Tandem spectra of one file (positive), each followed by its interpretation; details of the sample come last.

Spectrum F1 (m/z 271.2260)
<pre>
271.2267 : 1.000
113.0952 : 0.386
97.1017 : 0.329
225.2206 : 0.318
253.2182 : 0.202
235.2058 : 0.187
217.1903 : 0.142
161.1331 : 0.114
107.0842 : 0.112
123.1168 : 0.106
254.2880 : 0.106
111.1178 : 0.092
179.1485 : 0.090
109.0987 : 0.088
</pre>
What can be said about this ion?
C16H31O3+; most likely C16H30O3 as [M+H]+. No structure assigned. Retention time: 5.8 min.

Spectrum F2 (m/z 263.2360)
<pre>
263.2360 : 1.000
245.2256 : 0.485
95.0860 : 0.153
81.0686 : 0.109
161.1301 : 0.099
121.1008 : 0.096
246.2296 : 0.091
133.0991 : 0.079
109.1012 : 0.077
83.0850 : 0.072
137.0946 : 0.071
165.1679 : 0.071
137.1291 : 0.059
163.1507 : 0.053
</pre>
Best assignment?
Composition C18H31O+; not identified further. This scan alone may not settle the call. Estimated probability 0.97. Retention time: 6.0 min.
Peaks: m/z 81.0686 C6H9+ | m/z 83.0850 C6H11+ | m/z 95.0860 C7H11+ | m/z 109.1012 C8H13+ | m/z 121.1008 C9H13+ | m/z 137.0946 C9H13O+ | m/z 245.2256 C18H29+ loss of H2O | m/z 263.2360 C18H31O+ (precursor)

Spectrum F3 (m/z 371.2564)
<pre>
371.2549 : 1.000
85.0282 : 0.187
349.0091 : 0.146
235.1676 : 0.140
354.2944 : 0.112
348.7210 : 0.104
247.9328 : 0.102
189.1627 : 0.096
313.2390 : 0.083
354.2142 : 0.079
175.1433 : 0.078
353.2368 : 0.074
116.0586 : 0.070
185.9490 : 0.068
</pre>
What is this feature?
Ion formula probably C24H35O3+. This scan alone may not settle the call. Retention time: 5.7 min.

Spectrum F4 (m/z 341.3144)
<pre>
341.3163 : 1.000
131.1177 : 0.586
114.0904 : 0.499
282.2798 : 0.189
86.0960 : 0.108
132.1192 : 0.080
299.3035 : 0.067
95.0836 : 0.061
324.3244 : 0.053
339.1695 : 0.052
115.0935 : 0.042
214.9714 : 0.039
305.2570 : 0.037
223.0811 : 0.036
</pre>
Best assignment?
C20H41N2O2+; most likely C20H40N2O2 as [M+H]+. No structure assigned. This scan alone may not settle the call. Estimated probability 0.76. Retention time: 6.0 min.
Peaks: m/z 86.0960 C5H12N+ | m/z 114.0904 C6H12NO+ | m/z 131.1177 C6H15N2O+ | m/z 282.2798 C18H36NO+ loss of C2H5NO | m/z 299.3035 C18H39N2O+ loss of C2H2O | m/z 341.3163 C20H41N2O2+ (precursor)

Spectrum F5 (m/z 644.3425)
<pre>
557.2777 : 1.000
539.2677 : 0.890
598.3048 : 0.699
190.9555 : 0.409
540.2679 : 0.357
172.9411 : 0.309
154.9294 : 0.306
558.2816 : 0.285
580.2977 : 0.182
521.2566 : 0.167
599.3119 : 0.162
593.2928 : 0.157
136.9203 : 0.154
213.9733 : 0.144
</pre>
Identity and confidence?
Unassigned. Retention time: 5.7 min.

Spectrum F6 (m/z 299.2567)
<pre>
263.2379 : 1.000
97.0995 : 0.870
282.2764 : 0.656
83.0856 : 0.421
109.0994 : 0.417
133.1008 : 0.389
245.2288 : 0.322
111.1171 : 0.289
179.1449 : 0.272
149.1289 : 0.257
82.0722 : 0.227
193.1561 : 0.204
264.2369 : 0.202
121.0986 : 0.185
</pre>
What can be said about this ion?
Composition C18H35O3+; not identified further. This scan alone may not settle the call. Some main peaks are unassigned, so the spectrum may be mixed. Retention time: 5.9 min.

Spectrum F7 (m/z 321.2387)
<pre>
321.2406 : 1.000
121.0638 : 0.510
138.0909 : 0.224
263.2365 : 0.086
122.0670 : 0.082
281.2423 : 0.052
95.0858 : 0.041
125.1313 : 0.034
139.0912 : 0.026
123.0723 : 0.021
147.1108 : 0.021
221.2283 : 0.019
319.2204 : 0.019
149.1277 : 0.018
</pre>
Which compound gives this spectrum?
C18H34NaO3+; most likely C18H34O3 as [M+Na]+. No structure assigned. Estimated probability 0.80. Retention time: 6.0 min.
Chance of each structure for C18H34O3 [M+Na]+: FA 18:1+1O, CCCCCCCCC1OC1CCCCCCCC(=O)O: 0.14 | something else: 0.86
Peaks: m/z 95.0858 C7H11+ | m/z 121.0638 C8H9O+ | m/z 125.1313 C9H17+ | m/z 263.2365 C18H31O+ loss of H3NaO2 | m/z 321.2406 C18H34NaO3+ (precursor)

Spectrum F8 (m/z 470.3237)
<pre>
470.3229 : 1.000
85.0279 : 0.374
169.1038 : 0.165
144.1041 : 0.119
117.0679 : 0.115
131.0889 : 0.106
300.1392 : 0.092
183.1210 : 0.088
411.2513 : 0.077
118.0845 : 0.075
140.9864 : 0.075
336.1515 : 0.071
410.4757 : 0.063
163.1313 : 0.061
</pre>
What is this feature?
Ion formula probably C29H44NO4+. This scan alone may not settle the call. Retention time: 5.9 min.

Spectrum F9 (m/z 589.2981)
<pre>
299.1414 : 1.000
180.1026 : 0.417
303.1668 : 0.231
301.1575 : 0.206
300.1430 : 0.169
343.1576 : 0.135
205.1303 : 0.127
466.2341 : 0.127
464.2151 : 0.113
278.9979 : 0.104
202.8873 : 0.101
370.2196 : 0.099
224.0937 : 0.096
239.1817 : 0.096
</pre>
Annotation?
C33H41N4O6+; most likely C33H40N4O6 as [M+H]+. No structure assigned. Class: Tetrapyrroles and derivatives. This scan alone may not settle the call. Estimated probability 0.83. Retention time: 5.9 min.
Chance of each structure for C33H40N4O6 [M+H]+: C=CC1=C(C)C(Cc2[nH]c(Cc3[nH]c(CC4NC(=O)C(C)=C4C=C)c(C)c3CCC(=O)O)c(CCC(=O)O)c2C)NC1=O: 0.17 | something else: 0.83
Peaks: m/z 180.1026 C10H14NO2+ | m/z 299.1414 C22H19O+ | m/z 301.1575 C22H21O+ | m/z 303.1668 C12H23N4O5+ | m/z 343.1576 C21H19N4O+ | m/z 370.2196 C19H32NO6+ | m/z 464.2151 C26H30N3O5+

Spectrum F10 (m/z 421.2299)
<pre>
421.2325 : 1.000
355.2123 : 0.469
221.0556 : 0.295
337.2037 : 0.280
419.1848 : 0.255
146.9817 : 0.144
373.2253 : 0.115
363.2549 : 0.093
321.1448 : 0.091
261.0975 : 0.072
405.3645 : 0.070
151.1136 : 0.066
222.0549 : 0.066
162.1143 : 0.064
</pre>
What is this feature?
Composition C18H39NaO7P+; not identified further. This scan alone may not settle the call. Retention time: 6.0 min.

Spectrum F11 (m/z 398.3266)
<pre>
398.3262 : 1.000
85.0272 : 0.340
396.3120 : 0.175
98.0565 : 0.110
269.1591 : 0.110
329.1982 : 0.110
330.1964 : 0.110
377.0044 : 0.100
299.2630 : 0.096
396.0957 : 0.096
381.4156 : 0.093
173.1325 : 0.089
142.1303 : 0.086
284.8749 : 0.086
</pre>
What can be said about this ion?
Ion formula probably C23H44NO4+. Retention time: 5.8 min.

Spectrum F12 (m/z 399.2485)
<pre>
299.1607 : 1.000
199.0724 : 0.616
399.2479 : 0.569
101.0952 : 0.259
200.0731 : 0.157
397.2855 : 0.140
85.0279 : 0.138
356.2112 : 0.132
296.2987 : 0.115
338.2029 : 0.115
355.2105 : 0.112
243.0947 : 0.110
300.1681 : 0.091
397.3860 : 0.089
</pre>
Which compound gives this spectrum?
Tentatively Tri(butoxyethyl)phosphate, CCCCOCCOP(=O)(OCCOCCCC)OCCOCCCC or a related isomer (C18H39O7P, [M+H]+). Class: Organic phosphoric acids and derivatives. Estimated probability 0.56. Retention time: 6.0 min.
Chance of each structure for C18H39O7P [M+H]+: Tri(butoxyethyl)phosphate, CCCCOC(C)OP(=O)(OC(C)OCCCC)OC(C)OCCCC: 0.45 | something else: 0.55
Peaks: m/z 85.0279 C4H5O2+ | m/z 101.0952 C6H13O+ | m/z 199.0724 C6H16O5P+ | m/z 299.1607 C12H28O6P+ | m/z 399.2479 C18H40O7P+ (precursor)

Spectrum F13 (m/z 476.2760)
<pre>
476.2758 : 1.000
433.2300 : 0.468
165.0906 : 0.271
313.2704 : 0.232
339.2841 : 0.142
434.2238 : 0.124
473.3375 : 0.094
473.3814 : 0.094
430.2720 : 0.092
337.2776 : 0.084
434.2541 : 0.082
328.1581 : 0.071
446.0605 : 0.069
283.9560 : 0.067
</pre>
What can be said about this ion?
Composition C21H44NNaO7P+; not identified further. This scan alone may not settle the call. Retention time: 5.9 min.

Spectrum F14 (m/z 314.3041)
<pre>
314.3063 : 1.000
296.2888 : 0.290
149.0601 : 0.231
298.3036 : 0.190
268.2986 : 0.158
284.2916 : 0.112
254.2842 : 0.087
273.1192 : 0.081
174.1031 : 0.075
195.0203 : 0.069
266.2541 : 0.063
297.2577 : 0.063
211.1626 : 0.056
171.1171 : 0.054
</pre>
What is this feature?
Composition C19H40NO2+; not identified further. This scan alone may not settle the call. Retention time: 5.9 min.

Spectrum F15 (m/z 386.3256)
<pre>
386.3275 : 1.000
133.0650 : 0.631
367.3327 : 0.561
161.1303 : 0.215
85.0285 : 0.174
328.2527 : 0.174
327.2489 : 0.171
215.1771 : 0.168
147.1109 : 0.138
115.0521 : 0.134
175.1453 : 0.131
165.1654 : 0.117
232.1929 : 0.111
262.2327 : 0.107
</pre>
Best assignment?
Ion formula probably C22H44NO4+. This scan alone may not settle the call. Retention time: 5.7 min.

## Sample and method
Species: Homo sapiens
Mass spectrometer: impact
Study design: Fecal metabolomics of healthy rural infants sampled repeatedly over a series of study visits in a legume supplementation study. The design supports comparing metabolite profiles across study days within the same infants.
This injection: method: C18 reverse phase, ESI positive, Maxis Impact HD; clinical group: healthy; material: feces; time: day 6; extract: ethanol-water (9:1)
Data set: Malawi Legume Study
